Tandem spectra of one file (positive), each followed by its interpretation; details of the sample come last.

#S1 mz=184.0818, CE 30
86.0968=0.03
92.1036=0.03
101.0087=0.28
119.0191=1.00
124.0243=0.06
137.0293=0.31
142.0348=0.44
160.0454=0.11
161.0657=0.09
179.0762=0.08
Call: Likely magnesium adduct ion: MgC7H14NO3+. Eluted at 1 s.

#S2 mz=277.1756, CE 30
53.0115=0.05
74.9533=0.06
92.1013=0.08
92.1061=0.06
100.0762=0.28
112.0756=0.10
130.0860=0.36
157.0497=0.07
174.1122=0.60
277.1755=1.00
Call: Ion formula probably C12H25N2O5+. Eluted at 1 s.
Peak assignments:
- 100.0762 = C5H10NO+ (loss of C7H15NO4)
- 112.0756 = C6H10NO+ (loss of C6H15NO4)
- 130.0860 = C6H12NO2+ (loss of C6H13NO3)
- 174.1122 = C8H16NO3+ (loss of C4H9NO2)
- 277.1755 = C12H25N2O5+ precursor

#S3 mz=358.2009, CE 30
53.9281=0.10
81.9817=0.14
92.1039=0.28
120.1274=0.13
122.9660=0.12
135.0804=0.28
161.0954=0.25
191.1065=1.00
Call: Likely Bisphenol A diglycidyl ether, CC(C)(c1ccc(OCC2CO2)cc1)c1ccc(OCC2CO2)cc1 or a close isomer (C21H24O4, [M+NH4]+). This scan alone may not settle the call. Eluted at 1 s.
Ranked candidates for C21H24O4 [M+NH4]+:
- Bisphenol A diglycidyl ether, CC(C)(c1ccc(OCC2CO2)cc1)c1ccc(OCC2CO2)cc1, p=37%
- CC(C)(c1ccc(OC=CCO)cc1)c1ccc(OCC2CO2)cc1 (in silico), p=3%
- something else, p=60%
Peak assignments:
- 135.0804 = C9H11O+
- 191.1065 = C12H15O2+ (loss of C9H13NO2)

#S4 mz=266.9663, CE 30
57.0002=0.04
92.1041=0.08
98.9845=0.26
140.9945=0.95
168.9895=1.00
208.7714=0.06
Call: Tentatively 2,3-Bisphosphoglyceric acid, O=C(O)C(COP(=O)(O)O)OP(=O)(O)O (C3H8O10P2, [M+H]+). Likely class: Organic phosphonic acids and derivatives. Eluted at 2 s.
Ranked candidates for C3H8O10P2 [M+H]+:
- 2,3-Bisphosphoglyceric acid, O=C(O)C(COP(=O)(O)O)OP(=O)(O)O, p=57%
- 1,3-Bisphosphoglyceric acid, O=C(OP(=O)(O)O)C(O)COP(=O)(O)O, p=9%
- (1,2-dihydroxy-3-oxo-3-phosphonooxypropyl)phosphonic acid, O=C(OP(=O)(O)O)C(O)C(O)P(=O)(O)O, p=3%
- something else, p=31%
Peak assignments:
- 98.9845 = H4O4P+ (loss of C3H5O6P)
- 140.9945 = C2H6O5P+ (loss of CH3O5P)
- 168.9895 = C3H6O6P+ (loss of H3PO4)

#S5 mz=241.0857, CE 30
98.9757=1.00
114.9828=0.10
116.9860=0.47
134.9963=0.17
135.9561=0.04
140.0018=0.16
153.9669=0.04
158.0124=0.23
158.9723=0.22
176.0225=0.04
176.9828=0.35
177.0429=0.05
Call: Likely calcium adduct ion: CaC9H17N2O3+. The spectrum may be mixed. Eluted at 2 s.

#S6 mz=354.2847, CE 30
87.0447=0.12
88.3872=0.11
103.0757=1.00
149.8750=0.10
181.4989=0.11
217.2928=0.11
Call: Ion formula probably C17H40NO6+. Likely class: Organooxygen compounds. This scan alone may not settle the call. Eluted at 2 s.
Ranked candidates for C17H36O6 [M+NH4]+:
- CCCCCCOCCOCCOCCOCCOCCOC, p=14%
- something else, p=86%
Peak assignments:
- 87.0447 = C4H7O2+
- 103.0757 = C5H11O2+

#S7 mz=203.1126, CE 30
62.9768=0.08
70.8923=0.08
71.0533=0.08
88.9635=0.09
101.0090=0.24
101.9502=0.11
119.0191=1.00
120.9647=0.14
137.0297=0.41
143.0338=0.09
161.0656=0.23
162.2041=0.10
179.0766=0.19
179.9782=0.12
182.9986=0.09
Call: Likely magnesium adduct ion: MgC8H19O4+. Eluted at 2 s.

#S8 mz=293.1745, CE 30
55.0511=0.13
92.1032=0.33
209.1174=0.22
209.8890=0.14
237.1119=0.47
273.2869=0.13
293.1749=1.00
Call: Ion formula probably C17H25O4+. This scan alone may not settle the call. Eluted at 3 s.

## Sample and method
Source: Homo sapiens
Acquired on: Thermo Q Exactive Orbitrap
Extract: MeOH:MeCN:H2O (5:3:2)
Material: cultured CD34+-derived reticulocytes
Method: lipidomics, positive mode
Data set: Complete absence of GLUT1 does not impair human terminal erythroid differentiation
